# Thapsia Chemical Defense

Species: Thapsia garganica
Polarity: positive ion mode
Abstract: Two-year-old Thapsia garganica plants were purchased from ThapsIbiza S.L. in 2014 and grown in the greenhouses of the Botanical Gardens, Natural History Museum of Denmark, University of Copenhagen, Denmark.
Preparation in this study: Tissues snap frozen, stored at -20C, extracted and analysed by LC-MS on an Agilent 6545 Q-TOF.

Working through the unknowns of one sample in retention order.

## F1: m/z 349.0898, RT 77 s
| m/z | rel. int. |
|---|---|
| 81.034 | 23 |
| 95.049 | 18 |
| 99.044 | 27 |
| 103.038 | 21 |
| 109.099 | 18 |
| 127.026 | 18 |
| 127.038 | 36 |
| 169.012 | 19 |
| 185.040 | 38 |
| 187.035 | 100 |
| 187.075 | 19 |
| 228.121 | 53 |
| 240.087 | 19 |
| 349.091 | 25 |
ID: Best ion formula, uncertain: C15H18NaO8+. Confidence 0.73.
Chance of each structure for C15H18O8 [M+Na]+: O=C(O)C=Cc1ccc(OC2OC(CO)C(O)C(O)C2O)cc1, p=0.10; Coumaroyl Hexoside, O=C(C=Cc1ccc(O)cc1)OC1OC(CO)C(O)C(O)C1O, p=0.05; O=C(O)C=Cc1ccccc1OC1OC(CO)C(O)C(O)C1O, p=0.05; not listed, p=0.80
Assigned peaks: 81.034: C5H5O+; 95.049: C6H7O+; 99.044: C5H7O2+; 103.038: C4H7O3+; 127.038: C6H7O3+; 169.012: C7H5O5+; 185.040: C6H10NaO5+; 187.035: C9H8NaO3+; 187.075: C12H11O2+; 349.091: C15H18NaO8+ (precursor)

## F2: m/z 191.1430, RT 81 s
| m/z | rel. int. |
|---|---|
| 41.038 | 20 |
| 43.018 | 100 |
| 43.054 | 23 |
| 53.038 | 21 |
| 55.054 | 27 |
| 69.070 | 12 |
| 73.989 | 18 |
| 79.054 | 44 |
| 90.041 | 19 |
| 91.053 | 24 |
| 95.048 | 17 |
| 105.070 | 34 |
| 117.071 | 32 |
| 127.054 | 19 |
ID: Likely formula C13H18O ([M+H]+, ion C13H19O+). Confidence 0.78.
Chance of each structure for C13H18O [M+H]+: 4-(6,6-dimethyl-2-bicyclo[3.1.1]hept-2-enyl)but-3-en-2-one, CC(=O)C=CC1=CCC2CC1C2(C)C, p=0.22; 4-(2,6,6-trimethylcyclohex-2-en-1-ylidene)but-3-en-2-one, CC(=O)C=C=C1C(C)=CCCC1(C)C, p=0.07; CC(=O)C=CC1=C(C)CC2C1C2(C)C, p=0.04; not listed, p=0.67
Assigned peaks: 41.038: C3H5+; 43.018: C2H3O+; 43.054: C3H7+; 53.038: C4H5+; 55.054: C4H7+; 69.070: C5H9+; 79.054: C6H7+; 91.053: C7H7+; 105.070: C8H9+ loss of C5H10O; 117.071: C9H9+ loss of C4H10O

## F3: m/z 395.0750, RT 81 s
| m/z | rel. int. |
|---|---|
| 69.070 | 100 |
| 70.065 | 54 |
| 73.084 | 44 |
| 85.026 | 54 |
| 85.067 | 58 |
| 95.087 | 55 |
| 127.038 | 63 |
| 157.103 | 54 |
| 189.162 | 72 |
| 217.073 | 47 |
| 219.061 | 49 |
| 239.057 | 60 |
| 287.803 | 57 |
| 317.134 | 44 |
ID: By mass alone: 70.065 C4H8N+, 69.070 C5H9+. Commonly read as 70.065 (proline immonium), though other structures fit. Formula: undetermined. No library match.

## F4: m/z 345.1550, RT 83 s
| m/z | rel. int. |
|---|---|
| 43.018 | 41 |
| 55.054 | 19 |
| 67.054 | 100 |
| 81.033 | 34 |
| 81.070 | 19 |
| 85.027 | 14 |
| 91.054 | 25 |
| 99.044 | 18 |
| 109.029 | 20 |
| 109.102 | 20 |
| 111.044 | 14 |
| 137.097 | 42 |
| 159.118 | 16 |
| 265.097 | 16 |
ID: Likely formula C16H24O8 ([M+H]+, ion C16H25O8+). This scan alone may not settle the call. Confidence 0.73.
Chance of each structure for C16H24O8 [M+H]+: CC1=COC(=O)C2C(C)CCC12OC1OC(CO)C(O)C(O)C1O, p=0.11; not listed, p=0.89
Assigned peaks: 43.018: C2H3O+; 55.054: C4H7+; 67.054: C5H7+; 81.033: C5H5O+; 81.070: C6H9+; 85.027: C4H5O2+; 91.054: C7H7+; 99.044: C5H7O2+; 109.029: C6H5O2+; 109.102: C8H13+; 111.044: C6H7O2+; 137.097: C9H13O+; 159.118: C12H15+

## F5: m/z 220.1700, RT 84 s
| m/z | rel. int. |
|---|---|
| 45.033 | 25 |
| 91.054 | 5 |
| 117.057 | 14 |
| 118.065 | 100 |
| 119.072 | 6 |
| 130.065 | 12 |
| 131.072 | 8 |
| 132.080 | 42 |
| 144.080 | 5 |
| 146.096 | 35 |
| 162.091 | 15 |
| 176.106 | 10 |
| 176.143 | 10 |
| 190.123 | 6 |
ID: Likely formula C14H21NO ([M+H]+, ion C14H22NO+). Confidence 0.75.
Assigned peaks: 45.033: C2H5O+; 91.054: C7H7+; 117.057: C8H7N+•; 118.065: C8H8N+; 132.080: C9H10N+ loss of C5H12O; 146.096: C10H12N+ loss of C4H10O; 162.091: C10H12NO+ loss of C4H10; 176.106: C11H14NO+ loss of C3H8; 176.143: C12H18N+ loss of C2H4O; 190.123: C12H16NO+ loss of C2H6

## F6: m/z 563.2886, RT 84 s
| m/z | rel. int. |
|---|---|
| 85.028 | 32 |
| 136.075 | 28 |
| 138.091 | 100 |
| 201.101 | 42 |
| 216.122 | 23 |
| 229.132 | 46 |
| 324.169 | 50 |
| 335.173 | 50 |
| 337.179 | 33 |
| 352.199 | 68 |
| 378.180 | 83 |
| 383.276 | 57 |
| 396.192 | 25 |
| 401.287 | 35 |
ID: By mass alone: 138.091 C8H12NO+, 85.028 C4H5O2+. Formula: undetermined. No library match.

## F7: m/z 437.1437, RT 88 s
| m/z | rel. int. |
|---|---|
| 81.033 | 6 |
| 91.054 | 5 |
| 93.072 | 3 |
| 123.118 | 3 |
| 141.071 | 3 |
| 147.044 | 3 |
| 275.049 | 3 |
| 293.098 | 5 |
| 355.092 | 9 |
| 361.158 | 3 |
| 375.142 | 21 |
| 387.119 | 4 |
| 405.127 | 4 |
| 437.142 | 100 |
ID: Best ion formula, uncertain: C19H26NaO10+. This scan alone may not settle the call. Confidence 0.72.
Chance of each structure for C19H26O10 [M+Na]+: CC(O)(CC(=O)O)CC(=O)OCC1OC(OCc2ccccc2)C(O)C(O)C1O, p=0.12; not listed, p=0.88
Assigned peaks: 81.033: C5H5O+; 91.054: C7H7+; 147.044: C9H7O2+; 293.098: C13H18NaO6+; 375.142: C18H24NaO7+ loss of CH2O3; 437.142: C19H26NaO10+ (precursor)

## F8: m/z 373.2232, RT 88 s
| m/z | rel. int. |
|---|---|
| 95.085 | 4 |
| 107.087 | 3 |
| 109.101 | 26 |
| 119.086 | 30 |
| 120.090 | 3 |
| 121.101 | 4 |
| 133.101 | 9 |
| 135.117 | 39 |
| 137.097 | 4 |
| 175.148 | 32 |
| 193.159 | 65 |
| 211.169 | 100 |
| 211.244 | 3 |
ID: Tentatively CC1=C(CCC(C)OC2OC(CO)C(O)C(O)C2O)C(C)(C)CC(=O)C1 or a related isomer (C19H32O7, [M+H]+). Class: Fatty Acyls. Confidence 0.55.
Chance of each structure for C19H32O7 [M+H]+: CC1=C(CCC(C)OC2OC(CO)C(O)C(O)C2O)C(C)(C)CC(=O)C1, p=0.55; not listed, p=0.45
Assigned peaks: 95.085: C7H11+; 109.101: C8H13+; 119.086: C9H11+; 133.101: C10H13+; 135.117: C10H15+; 175.148: C13H19+; 193.159: C13H21O+; 211.169: C13H23O2+

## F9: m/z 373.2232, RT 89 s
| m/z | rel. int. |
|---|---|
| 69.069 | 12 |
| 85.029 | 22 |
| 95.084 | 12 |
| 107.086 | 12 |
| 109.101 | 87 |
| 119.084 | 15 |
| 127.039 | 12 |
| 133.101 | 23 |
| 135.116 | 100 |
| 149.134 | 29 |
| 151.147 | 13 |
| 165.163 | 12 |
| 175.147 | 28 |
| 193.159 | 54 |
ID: Likely formula C19H32O7 ([M+H]+, ion C19H33O7+). Class: Fatty Acyls. Confidence 0.94.
Chance of each structure for C19H32O7 [M+H]+: CC1=CC(=O)CC(C)(C)C1CCC(C)OC1OC(CO)C(O)C(O)C1O, p=0.12; not listed, p=0.88
Assigned peaks: 69.069: C5H9+; 85.029: C4H5O2+; 95.084: C7H11+; 107.086: C8H11+; 109.101: C8H13+; 119.084: C9H11+; 127.039: C6H7O3+; 133.101: C10H13+; 135.116: C10H15+; 151.147: C11H19+; 165.163: C12H21+; 175.147: C13H19+; 193.159: C13H21O+

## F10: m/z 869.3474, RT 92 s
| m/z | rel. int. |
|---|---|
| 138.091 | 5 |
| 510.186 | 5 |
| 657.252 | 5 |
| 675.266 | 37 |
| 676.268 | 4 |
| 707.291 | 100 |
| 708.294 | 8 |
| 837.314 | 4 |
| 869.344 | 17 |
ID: Likely formula C42H52N4O16 ([M+H]+, ion C42H53N4O16+). Class: Tetrapyrroles and derivatives. Confidence 0.88.
Assigned peaks: 138.091: C8H12NO+; 707.291: C36H43N4O11+; 837.314: C41H49N4O15+ loss of CH4O; 869.344: C42H53N4O16+ (precursor)

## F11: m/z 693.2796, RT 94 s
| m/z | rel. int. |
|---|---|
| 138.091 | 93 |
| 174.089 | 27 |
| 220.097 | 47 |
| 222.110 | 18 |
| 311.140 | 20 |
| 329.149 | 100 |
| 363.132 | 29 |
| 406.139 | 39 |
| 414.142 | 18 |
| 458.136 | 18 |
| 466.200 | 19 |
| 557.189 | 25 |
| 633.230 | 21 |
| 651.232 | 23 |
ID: Losses from the precursor: C3H6 to 651.232. Formula: undetermined. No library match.

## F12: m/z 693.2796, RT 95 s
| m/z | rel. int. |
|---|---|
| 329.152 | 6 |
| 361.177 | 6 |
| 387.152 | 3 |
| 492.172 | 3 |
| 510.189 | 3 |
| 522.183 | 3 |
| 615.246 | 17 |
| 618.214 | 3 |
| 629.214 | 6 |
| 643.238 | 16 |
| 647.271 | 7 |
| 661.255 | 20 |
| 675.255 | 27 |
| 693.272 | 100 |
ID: Losses from the precursor: CH4O to 661.255, CH2O2 to 647.271. Formula: undetermined. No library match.

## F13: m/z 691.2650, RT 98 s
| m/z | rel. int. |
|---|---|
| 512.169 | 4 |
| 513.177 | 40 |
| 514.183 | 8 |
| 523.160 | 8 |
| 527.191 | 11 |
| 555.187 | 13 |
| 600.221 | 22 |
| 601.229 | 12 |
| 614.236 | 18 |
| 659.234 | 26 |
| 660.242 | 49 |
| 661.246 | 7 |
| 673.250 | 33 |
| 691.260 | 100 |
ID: Losses from the precursor: H2O to 673.250. Candidate ion formulas, none certain: C38H40N2NaO9+ (score 0.09, explains 98%). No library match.

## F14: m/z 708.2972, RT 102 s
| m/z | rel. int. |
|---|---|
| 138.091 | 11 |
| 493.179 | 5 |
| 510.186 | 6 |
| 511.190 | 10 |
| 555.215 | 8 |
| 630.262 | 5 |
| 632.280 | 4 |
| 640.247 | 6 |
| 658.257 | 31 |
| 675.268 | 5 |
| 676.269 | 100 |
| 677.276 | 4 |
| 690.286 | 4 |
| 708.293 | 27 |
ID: Losses from the precursor: CH4O to 676.269. Candidate ion formulas, none certain: C45H42NO7+ (score 0.45, explains 94%); C33H46N3O14+ (score 0.16, explains 93%). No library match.

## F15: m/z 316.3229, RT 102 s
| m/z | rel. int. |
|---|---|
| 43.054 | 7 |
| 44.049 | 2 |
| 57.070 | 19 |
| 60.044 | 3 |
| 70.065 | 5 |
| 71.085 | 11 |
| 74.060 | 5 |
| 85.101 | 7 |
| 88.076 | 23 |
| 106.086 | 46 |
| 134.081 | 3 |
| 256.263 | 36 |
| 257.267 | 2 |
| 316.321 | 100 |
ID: Likely formula C19H41NO2 ([M+H]+, ion C19H42NO2+). Class: Organonitrogen compounds. Confidence 0.86.
Chance of each structure for C19H41NO2 [M+H]+: 2-[2-hydroxyethyl(pentadecyl)amino]ethanol, CCCCCCCCCCCCCCCN(CCO)CCO, p=0.30; not listed, p=0.70
Assigned peaks: 43.054: C3H7+; 44.049: C2H6N+; 57.070: C4H9+; 60.044: C2H6NO+; 70.065: C4H8N+; 71.085: C5H11+; 74.060: C3H8NO+; 85.101: C6H13+; 88.076: C4H10NO+; 106.086: C4H12NO2+; 256.263: C16H34NO+ loss of C3H8O; 316.321: C19H42NO2+ (precursor)

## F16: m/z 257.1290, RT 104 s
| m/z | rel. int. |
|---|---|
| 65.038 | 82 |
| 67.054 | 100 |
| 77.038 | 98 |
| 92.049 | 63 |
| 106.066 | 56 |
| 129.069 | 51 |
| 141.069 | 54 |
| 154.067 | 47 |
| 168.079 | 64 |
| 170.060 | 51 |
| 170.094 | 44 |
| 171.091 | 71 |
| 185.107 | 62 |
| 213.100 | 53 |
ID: Best ion formula, uncertain: C15H17N2O2+. Confidence 0.59.
Assigned peaks: 65.038: C5H5+; 67.054: C5H7+; 77.038: C6H5+; 92.049: C6H6N+; 129.069: C10H9+; 141.069: C11H9+; 170.060: C11H8NO+ loss of C4H9NO; 171.091: C11H11N2+ loss of C4H6O2; 185.107: C12H13N2+ loss of C3H4O2; 213.100: C13H13N2O+ loss of C2H4O

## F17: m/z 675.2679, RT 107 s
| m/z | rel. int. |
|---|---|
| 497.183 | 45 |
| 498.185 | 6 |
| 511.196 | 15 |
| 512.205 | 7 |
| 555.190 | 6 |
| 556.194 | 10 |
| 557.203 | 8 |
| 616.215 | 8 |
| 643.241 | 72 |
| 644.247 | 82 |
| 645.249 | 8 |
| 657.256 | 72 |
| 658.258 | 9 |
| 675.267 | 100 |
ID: Losses from the precursor: H2O to 657.256, CH4O to 643.241. Candidate ion formulas, none certain: C40H39N2O8+ (score 0.60, explains 93%). Top candidate: [M+H]+ of C40H38N2O8. If C40H39N2O8+: fragments: 657.256 C40H37N2O7+, 643.241 C39H35N2O7+, 557.203 C35H29N2O5+, 556.194 C32H30NO8+, 555.190 C35H27N2O5+, 512.205 C31H30NO6+, 497.183 C33H25N2O3+. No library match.

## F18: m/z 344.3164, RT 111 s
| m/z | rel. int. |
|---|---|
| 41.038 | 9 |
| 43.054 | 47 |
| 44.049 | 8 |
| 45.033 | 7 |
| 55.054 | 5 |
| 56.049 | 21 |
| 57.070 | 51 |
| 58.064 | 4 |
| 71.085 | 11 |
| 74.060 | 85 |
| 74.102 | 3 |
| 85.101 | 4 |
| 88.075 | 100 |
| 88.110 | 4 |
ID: Likely formula C20H41NO3 ([M+H]+, ion C20H42NO3+). Confidence 0.83.
Assigned peaks: 41.038: C3H5+; 43.054: C3H7+; 44.049: C2H6N+; 45.033: C2H5O+; 55.054: C4H7+; 56.049: C3H6N+; 57.070: C4H9+; 71.085: C5H11+; 74.060: C3H8NO+; 88.075: C4H10NO+

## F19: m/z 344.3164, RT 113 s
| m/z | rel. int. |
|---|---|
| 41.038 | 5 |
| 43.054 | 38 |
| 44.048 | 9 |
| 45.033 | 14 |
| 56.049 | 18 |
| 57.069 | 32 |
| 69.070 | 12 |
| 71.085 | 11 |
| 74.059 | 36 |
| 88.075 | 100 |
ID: Likely formula C20H41NO3 ([M+H]+, ion C20H42NO3+). Confidence 0.82.
Assigned peaks: 41.038: C3H5+; 43.054: C3H7+; 44.048: C2H6N+; 45.033: C2H5O+; 56.049: C3H6N+; 57.069: C4H9+; 69.070: C5H9+; 71.085: C5H11+; 74.059: C3H8NO+; 88.075: C4H10NO+

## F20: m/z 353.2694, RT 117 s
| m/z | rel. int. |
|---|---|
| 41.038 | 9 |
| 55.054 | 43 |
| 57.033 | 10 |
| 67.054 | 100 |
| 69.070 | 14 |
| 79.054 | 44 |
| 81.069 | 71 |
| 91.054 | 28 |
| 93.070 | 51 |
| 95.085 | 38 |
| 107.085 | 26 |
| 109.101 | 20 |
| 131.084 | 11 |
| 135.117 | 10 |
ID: Probably MG 18:3, C21H36O4, as [M+H]+. Confidence 0.78.
Assigned peaks: 41.038: C3H5+; 55.054: C4H7+; 57.033: C3H5O+; 67.054: C5H7+; 69.070: C5H9+; 79.054: C6H7+; 81.069: C6H9+; 91.054: C7H7+; 93.070: C7H9+; 95.085: C7H11+; 107.085: C8H11+; 109.101: C8H13+; 131.084: C10H11+; 135.117: C10H15+

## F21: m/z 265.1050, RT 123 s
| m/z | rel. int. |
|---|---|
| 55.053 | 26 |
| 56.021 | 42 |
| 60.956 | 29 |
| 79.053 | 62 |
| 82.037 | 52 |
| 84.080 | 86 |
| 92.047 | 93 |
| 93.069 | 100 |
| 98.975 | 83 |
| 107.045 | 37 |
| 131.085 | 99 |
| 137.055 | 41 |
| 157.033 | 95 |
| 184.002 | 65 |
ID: By mass alone: 131.085 C10H11+, 93.069 C7H9+, 84.080 C5H10N+, 79.053 C6H7+, 55.053 C4H7+. Commonly read as 84.080 (lysine or pipecolate immonium), though other structures fit. Formula: undetermined. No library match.

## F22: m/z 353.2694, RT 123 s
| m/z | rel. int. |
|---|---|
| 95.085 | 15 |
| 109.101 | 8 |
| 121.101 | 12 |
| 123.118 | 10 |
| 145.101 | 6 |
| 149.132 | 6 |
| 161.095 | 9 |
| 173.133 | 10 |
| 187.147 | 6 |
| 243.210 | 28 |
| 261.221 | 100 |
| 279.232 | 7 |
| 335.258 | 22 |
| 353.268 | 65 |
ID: A weak lead: MG 18:3, C21H36O4, [M+H]+. Confidence 0.51.
Assigned peaks: 95.085: C7H11+; 109.101: C8H13+; 121.101: C9H13+; 145.101: C11H13+; 149.132: C11H17+; 161.095: C11H13O+; 173.133: C13H17+; 187.147: C14H19+; 243.210: C18H27+; 261.221: C18H29O+ loss of C3H8O3; 279.232: C18H31O2+ loss of C3H6O2; 335.258: C21H35O3+ loss of H2O; 353.268: C21H37O4+ (precursor)

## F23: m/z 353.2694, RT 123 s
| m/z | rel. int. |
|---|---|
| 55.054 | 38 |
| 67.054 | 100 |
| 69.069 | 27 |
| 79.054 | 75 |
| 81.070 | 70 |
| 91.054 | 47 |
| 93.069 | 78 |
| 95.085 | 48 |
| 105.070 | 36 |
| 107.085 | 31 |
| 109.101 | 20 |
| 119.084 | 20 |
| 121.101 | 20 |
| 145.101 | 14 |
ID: Probably MG 18:3, C21H36O4, as [M+H]+. Confidence 0.78.
Assigned peaks: 55.054: C4H7+; 67.054: C5H7+; 69.069: C5H9+; 79.054: C6H7+; 81.070: C6H9+; 91.054: C7H7+; 93.069: C7H9+; 95.085: C7H11+; 105.070: C8H9+; 107.085: C8H11+; 109.101: C8H13+; 119.084: C9H11+; 121.101: C9H13+; 145.101: C11H13+

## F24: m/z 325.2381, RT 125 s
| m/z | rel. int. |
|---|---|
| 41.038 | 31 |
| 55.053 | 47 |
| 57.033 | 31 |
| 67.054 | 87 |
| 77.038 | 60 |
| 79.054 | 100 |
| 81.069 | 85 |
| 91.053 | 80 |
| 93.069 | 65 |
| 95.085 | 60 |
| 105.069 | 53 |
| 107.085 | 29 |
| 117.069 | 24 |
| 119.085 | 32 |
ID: Likely formula C19H32O4 ([M+H]+, ion C19H33O4+). Confidence 0.85.
Assigned peaks: 41.038: C3H5+; 55.053: C4H7+; 57.033: C3H5O+; 67.054: C5H7+; 77.038: C6H5+; 79.054: C6H7+; 81.069: C6H9+; 91.053: C7H7+; 93.069: C7H9+; 95.085: C7H11+; 105.069: C8H9+; 107.085: C8H11+; 117.069: C9H9+; 119.085: C9H11+

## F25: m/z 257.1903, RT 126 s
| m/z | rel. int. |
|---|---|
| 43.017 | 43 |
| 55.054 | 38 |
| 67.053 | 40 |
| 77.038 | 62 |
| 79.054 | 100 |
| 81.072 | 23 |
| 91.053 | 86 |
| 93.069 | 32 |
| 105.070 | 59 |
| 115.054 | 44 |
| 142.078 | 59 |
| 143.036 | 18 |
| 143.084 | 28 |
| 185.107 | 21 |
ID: Best ion formula, uncertain: C18H25O+. Confidence 0.88.
Assigned peaks: 43.017: C2H3O+; 55.054: C4H7+; 67.053: C5H7+; 77.038: C6H5+; 79.054: C6H7+; 91.053: C7H7+; 93.069: C7H9+; 105.070: C8H9+; 115.054: C9H7+; 142.078: C11H10+•; 143.084: C11H11+

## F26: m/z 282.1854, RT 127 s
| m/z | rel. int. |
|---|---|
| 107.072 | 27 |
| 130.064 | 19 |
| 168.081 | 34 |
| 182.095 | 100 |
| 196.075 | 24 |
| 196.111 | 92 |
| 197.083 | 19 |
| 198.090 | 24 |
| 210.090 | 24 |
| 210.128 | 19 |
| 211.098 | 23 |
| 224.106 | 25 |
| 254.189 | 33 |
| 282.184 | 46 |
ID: Likely formula C19H23NO ([M+H]+, ion C19H24NO+). Confidence 0.83.
Assigned peaks: 107.072: C7H9N+•; 130.064: C9H8N+; 168.081: C12H10N+; 182.095: C13H12N+; 196.075: C13H10NO+ loss of C6H14; 196.111: C14H14N+ loss of C5H10O; 197.083: C13H11NO+•; 198.090: C13H12NO+ loss of C6H12; 210.090: C14H12NO+ loss of C5H12; 210.128: C15H16N+ loss of C4H8O; 211.098: C14H13NO+•; 224.106: C15H14NO+ loss of C4H10; 254.189: C18H24N+ loss of CO; 282.184: C19H24NO+ (precursor)

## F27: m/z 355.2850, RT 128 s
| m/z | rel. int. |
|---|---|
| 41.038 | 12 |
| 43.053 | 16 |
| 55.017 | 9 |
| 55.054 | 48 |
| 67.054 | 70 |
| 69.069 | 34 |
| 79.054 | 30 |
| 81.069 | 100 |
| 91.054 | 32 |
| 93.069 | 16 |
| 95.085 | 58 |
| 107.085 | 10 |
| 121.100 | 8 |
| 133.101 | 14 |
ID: Likely formula C21H38O4 ([M+H]+, ion C21H39O4+). Confidence 0.94.
Assigned peaks: 41.038: C3H5+; 43.053: C3H7+; 55.017: C3H3O+; 55.054: C4H7+; 67.054: C5H7+; 69.069: C5H9+; 79.054: C6H7+; 81.069: C6H9+; 91.054: C7H7+; 93.069: C7H9+; 95.085: C7H11+; 107.085: C8H11+; 121.100: C9H13+; 133.101: C10H13+

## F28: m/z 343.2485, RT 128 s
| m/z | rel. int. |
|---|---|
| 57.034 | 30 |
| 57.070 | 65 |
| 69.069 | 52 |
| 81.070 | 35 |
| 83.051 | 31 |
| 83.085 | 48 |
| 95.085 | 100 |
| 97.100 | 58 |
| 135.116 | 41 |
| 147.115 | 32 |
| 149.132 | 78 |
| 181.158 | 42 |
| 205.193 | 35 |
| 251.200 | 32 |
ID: Best ion formula, uncertain: C19H35O5+. This scan alone may not settle the call. Confidence 0.81.
Chance of each structure for C19H34O5 [M+H]+: 2-(hydroxymethyl)-1,4-dioxacycloicosane-5,20-dione, O=C1CCCCCCCCCCCCCCC(=O)OC(CO)CO1, p=0.15; 3-hydroxy-1,5-dioxacyclohenicosane-6,21-dione, O=C1CCCCCCCCCCCCCCC(=O)OCC(O)CO1, p=0.05; not listed, p=0.80
Assigned peaks: 57.034: C3H5O+; 57.070: C4H9+; 69.069: C5H9+; 81.070: C6H9+; 83.085: C6H11+; 95.085: C7H11+; 97.100: C7H13+; 135.116: C10H15+; 147.115: C11H15+; 149.132: C11H17+; 181.158: C12H21O+; 205.193: C15H25+; 251.200: C16H27O2+ loss of C3H8O3

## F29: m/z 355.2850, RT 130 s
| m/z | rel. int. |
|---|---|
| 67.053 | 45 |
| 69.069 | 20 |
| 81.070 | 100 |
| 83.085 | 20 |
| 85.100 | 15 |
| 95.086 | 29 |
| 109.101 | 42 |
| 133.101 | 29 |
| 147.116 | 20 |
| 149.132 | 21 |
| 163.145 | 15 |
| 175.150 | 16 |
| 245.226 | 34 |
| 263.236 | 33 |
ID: Likely formula C21H38O4 ([M+H]+, ion C21H39O4+). Confidence 0.94.
Assigned peaks: 67.053: C5H7+; 69.069: C5H9+; 81.070: C6H9+; 83.085: C6H11+; 95.086: C7H11+; 109.101: C8H13+; 133.101: C10H13+; 147.116: C11H15+; 149.132: C11H17+; 245.226: C18H29+; 263.236: C18H31O+ loss of C3H8O3
